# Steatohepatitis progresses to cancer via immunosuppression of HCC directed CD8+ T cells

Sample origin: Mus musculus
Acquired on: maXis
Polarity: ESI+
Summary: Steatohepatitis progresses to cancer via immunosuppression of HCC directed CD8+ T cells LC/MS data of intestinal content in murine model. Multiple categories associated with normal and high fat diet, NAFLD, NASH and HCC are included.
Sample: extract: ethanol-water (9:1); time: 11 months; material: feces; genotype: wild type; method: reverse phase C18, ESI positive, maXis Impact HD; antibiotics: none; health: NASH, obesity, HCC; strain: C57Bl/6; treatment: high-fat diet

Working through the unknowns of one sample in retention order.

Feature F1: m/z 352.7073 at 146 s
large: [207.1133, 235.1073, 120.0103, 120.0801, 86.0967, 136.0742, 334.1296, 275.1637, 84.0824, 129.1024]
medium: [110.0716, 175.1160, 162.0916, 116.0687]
Fragments with one fitting formula: 120.0801 C8H10N+, 86.0967 C5H12N+.

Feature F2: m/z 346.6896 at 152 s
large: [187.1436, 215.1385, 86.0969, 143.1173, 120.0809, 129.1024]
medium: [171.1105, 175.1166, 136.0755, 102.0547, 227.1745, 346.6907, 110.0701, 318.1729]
Fragments with one fitting formula: 120.0809 C8H10N+, 102.0547 C4H8NO2+, 86.0969 C5H12N+.

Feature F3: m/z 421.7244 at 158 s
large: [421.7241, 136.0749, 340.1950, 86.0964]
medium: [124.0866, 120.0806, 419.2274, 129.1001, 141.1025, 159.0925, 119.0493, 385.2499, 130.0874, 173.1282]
Fragments with one fitting formula: 141.1025 C7H13N2O+, 120.0806 C8H10N+, 86.0964 C5H12N+.

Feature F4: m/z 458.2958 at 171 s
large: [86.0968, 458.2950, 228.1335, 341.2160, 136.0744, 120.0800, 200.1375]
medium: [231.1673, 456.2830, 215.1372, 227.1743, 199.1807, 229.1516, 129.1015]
Best ion formula, uncertain: C21H40N5O6+. Estimated probability 0.50.
Peak formulas, by exact mass: m/z 86.0968 C5H12N+; m/z 120.0800 C8H10N+; m/z 129.1015 C6H13N2O+; m/z 136.0744 C8H10NO+; m/z 199.1807 C11H23N2O+; m/z 200.1375 C9H18N3O2+; m/z 227.1743 C12H23N2O2+; m/z 228.1335 C10H18N3O3+; m/z 341.2160 C16H29N4O4+; m/z 458.2950 C21H40N5O6+ (precursor)

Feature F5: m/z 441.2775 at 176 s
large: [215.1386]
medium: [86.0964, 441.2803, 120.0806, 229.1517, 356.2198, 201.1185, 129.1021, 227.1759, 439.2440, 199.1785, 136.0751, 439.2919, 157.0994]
Fragments with one fitting formula: 120.0806 C8H10N+, 86.0964 C5H12N+.

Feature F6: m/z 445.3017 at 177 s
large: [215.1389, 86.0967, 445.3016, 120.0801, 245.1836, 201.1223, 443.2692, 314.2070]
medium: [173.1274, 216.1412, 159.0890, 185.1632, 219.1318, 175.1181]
Fragments with one fitting formula: 120.0801 C8H10N+, 86.0967 C5H12N+. Formula candidates: C21H41N4O6+, score 0.23.

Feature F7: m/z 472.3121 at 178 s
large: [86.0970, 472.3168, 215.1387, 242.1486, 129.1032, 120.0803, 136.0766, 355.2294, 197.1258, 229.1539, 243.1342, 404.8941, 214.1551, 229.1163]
Fragments with one fitting formula: 120.0803 C8H10N+, 86.0970 C5H12N+.

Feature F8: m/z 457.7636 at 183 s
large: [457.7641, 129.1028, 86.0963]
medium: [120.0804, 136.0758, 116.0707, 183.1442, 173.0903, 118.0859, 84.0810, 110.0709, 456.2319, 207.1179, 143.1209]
Fragments with one fitting formula: 129.1028 C6H13N2O+, 120.0804 C8H10N+, 118.0859 C5H12NO2+, 116.0707 C5H10NO2+, 86.0963 C5H12N+, 84.0810 C5H10N+.
